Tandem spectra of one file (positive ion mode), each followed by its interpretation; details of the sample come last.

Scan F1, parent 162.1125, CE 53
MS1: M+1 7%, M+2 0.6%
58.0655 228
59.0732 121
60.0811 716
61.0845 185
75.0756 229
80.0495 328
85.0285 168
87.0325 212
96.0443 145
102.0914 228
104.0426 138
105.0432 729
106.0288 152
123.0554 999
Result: Ion formula C7H16NO3+; adduct and structure open. RT 10.4 min.

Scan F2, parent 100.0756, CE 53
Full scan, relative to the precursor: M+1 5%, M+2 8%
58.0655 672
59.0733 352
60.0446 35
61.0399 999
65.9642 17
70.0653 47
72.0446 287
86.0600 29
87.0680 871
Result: Ion formula C5H10NO+; adduct and structure open. Possibly formed in the source. (p = 0.99). RT 9.8 min.
Fragment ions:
58.0655 = C3H8N+ (loss of C2H2O)
70.0653 = C4H8N+ (loss of CH2O)
72.0446 = C3H6NO+ (loss of C2H4)

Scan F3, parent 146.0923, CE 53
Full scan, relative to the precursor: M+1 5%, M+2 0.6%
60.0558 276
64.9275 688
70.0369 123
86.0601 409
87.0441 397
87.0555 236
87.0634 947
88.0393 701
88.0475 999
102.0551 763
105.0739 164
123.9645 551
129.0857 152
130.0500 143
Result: Ion C5H12N3O2+, likely [M+H]+ of C5H11N3O2; structure open. Some main peaks are unassigned, so the spectrum may be mixed. RT 9.4 min.

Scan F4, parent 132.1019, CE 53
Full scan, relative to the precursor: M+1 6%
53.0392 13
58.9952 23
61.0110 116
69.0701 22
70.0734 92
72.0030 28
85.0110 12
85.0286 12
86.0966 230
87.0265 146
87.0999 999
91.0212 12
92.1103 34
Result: Ion C6H14NO2+, likely [M+H]+ of C6H13NO2; structure open. Some main peaks are unassigned, so the spectrum may be mixed. RT 10.4 min.

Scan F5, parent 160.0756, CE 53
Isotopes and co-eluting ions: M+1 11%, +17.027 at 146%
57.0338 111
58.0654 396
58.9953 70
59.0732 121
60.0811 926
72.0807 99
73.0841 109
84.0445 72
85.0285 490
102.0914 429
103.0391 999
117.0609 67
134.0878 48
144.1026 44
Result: Ion formula C10H10NO+; adduct and structure open. This scan alone may not settle the call. Some main peaks are unassigned, so the spectrum may be mixed. RT 9.6 min.

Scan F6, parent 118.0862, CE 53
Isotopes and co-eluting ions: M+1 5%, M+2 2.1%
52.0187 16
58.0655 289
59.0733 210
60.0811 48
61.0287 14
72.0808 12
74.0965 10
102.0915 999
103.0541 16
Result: Ion formula C5H12NO2+; adduct and structure open. RT 9.9 min.

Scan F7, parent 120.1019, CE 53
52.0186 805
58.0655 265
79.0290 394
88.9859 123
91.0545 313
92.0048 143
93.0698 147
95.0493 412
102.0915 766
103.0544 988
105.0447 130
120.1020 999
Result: Best ion formula, uncertain: C5H14NO2+. The spectrum may be mixed. RT 9.5 min.

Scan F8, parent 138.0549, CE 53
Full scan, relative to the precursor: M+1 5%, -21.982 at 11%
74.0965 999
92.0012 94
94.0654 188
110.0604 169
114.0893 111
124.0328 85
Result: Best ion formula, uncertain: C7H8NO2+. Some main peaks are unassigned, so the spectrum may be mixed. RT 10.1 min.

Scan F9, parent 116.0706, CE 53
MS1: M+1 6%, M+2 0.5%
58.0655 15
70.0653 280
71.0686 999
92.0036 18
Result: Ion C5H10NO2+, likely [M+H]+ of C5H9NO2; structure open. Some main peaks are unassigned, so the spectrum may be mixed. RT 10.5 min.

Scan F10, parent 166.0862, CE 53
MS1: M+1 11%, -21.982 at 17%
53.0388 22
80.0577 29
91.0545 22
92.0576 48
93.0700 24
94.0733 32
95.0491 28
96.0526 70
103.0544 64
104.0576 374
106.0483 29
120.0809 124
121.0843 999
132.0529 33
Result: Ion formula C9H12NO2+; adduct and structure open. Some main peaks are unassigned, so the spectrum may be mixed. RT 10.2 min.

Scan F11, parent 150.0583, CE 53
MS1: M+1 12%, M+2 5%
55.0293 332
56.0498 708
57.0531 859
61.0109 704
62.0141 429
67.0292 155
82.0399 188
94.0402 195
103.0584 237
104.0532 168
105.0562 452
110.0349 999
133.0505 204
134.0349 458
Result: Best ion formula, uncertain: C5H12NO2S+. Some main peaks are unassigned, so the spectrum may be mixed. RT 10.8 min.

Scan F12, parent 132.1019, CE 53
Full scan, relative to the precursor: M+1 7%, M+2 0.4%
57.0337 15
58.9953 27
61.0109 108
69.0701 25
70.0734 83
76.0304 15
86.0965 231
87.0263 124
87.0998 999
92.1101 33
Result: Ion C6H14NO2+, likely [M+H]+ of C6H13NO2; structure open. Some main peaks are unassigned, so the spectrum may be mixed. RT 10.8 min.

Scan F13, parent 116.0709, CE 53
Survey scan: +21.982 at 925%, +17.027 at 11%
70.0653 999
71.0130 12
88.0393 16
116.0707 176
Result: Ion C5H10NO2+, likely [M+H]+ of C5H9NO2; structure open. Class: Carboxylic acids and derivatives. (p = 0.73). RT 10.1 min.
Chance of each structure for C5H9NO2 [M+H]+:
Proline, O=C(O)C1CCCN1, p=0.34
not listed, p=0.66
Fragment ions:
70.0653 = C4H8N+ (loss of CH2O2)
116.0707 = C5H10NO2+ (precursor)

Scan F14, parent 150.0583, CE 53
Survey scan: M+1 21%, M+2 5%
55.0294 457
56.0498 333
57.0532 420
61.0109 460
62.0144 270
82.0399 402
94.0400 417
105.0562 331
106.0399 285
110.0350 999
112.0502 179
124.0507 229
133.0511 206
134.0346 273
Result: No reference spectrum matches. No confident formula. Low-mass fragments fit 56.0498 C3H6N+. RT 10.1 min.

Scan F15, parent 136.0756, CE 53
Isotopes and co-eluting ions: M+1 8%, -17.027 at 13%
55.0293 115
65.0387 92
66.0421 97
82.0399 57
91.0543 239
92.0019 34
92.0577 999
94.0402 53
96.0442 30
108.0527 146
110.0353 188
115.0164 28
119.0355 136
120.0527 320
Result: Best ion formula, uncertain: C8H10NO+. Some main peaks are unassigned, so the spectrum may be mixed. RT 9.9 min.

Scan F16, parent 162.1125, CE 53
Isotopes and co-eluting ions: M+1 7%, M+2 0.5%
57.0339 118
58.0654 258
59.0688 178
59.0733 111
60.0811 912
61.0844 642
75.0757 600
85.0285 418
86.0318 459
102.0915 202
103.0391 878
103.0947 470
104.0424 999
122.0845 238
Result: Ion formula C7H16NO3+; adduct and structure open. Some main peaks are unassigned, so the spectrum may be mixed. RT 10.7 min.

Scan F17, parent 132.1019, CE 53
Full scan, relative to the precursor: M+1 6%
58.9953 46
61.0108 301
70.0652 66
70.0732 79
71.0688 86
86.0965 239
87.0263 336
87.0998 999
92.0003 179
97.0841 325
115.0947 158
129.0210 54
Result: Ion C6H14NO2+, likely [M+H]+ of C6H13NO2; structure open. Some main peaks are unassigned, so the spectrum may be mixed. RT 9.3 min.

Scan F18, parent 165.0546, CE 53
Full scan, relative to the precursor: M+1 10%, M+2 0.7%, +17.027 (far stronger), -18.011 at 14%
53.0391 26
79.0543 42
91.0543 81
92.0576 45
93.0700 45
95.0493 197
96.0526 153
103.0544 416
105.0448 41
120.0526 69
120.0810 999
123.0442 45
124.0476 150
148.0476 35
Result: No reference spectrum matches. No confident formula. Low-mass fragments fit 103.0544 C8H7+, 95.0493 C6H7O+, 91.0543 C7H7+. RT 9.9 min.

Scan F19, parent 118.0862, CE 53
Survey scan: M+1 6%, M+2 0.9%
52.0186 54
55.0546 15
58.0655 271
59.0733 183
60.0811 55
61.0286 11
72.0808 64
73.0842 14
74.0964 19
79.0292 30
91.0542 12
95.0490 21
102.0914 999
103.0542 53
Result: Ion formula C5H12NO2+; adduct and structure open. RT 9.8 min.

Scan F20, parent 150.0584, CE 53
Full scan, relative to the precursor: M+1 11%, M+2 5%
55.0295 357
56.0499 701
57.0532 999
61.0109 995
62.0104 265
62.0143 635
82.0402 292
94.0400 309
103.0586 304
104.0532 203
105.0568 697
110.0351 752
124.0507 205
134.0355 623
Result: Best ion formula, uncertain: C5H12NO2S+. Some main peaks are unassigned, so the spectrum may be mixed. RT 10.4 min.

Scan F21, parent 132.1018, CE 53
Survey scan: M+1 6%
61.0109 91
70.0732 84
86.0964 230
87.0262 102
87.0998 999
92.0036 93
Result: Ion formula C6H14NO2+; adduct and structure open. Possibly formed in the source. Some main peaks are unassigned, so the spectrum may be mixed. RT 9.7 min.

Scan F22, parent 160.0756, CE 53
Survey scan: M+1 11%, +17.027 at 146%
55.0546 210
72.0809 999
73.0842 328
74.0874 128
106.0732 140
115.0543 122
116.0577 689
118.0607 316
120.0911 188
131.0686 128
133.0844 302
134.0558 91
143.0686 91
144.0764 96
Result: Ion formula C10H10NO+; adduct and structure open. This scan alone may not settle the call. Some main peaks are unassigned, so the spectrum may be mixed. RT 9.6 min.

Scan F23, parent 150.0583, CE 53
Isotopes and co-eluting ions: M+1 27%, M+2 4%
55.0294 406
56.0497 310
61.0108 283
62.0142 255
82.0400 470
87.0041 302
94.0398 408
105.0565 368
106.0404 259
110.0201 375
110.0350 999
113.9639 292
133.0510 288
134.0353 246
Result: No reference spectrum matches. No confident formula. Low-mass fragments fit 56.0497 C3H6N+. RT 9.5 min.

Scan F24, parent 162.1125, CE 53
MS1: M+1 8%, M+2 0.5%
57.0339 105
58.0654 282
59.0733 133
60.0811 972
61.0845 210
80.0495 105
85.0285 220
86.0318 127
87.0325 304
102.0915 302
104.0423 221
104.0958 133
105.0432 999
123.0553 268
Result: Ion formula C7H16NO3+; adduct and structure open. Class: Organonitrogen compounds. (p = 1.00). RT 9.3 min.
Fragment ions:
57.0339 = C3H5O+ (loss of C4H11NO2)
58.0654 = C3H8N+ (loss of C4H8O3)
60.0811 = C3H10N+ (loss of C4H6O3)
80.0495 = C5H6N+ (loss of C2H10O3)
85.0285 = C4H5O2+ (loss of C3H11NO)
102.0915 = C5H12NO+ (loss of C2H4O2)

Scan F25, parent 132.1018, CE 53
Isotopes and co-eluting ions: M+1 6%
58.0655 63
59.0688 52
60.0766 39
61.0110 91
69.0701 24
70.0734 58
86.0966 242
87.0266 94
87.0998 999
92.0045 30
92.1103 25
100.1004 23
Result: Ion C6H14NO2+, likely [M+H]+ of C6H13NO2; structure open. Some main peaks are unassigned, so the spectrum may be mixed. RT 10.1 min.

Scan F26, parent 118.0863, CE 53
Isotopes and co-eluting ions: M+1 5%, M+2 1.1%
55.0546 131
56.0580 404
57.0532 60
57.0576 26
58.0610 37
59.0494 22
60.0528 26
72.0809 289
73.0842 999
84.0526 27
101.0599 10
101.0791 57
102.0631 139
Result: Ion formula C5H12NO2+; adduct and structure open. Some main peaks are unassigned, so the spectrum may be mixed. RT 9.5 min.

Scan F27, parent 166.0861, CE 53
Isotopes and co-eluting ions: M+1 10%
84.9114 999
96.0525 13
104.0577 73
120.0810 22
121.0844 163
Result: Ion formula C9H12NO2+; adduct and structure open. Some main peaks are unassigned, so the spectrum may be mixed. RT 10.6 min.

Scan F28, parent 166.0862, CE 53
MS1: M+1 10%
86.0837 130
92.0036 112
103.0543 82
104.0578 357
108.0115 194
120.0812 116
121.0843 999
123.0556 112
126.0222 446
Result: Ion formula C9H12NO2+; adduct and structure open. Some main peaks are unassigned, so the spectrum may be mixed. RT 9.4 min.

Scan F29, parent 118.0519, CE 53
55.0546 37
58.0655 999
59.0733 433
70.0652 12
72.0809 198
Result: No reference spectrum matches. No confident formula. Low-mass fragments fit 58.0655 C3H8N+. The spectrum may be mixed. RT 10.2 min.

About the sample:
Acquired on: Thermo Q Exactive Orbitrap
Sample: run type: pooled QC; treatment group: Quality Control; chromatography: HILIC; Merck SeQuant ZIC-HILIC (150 x 2.1 mm, 5 µm); material: Duodenum; sample source: Quality Control
Title: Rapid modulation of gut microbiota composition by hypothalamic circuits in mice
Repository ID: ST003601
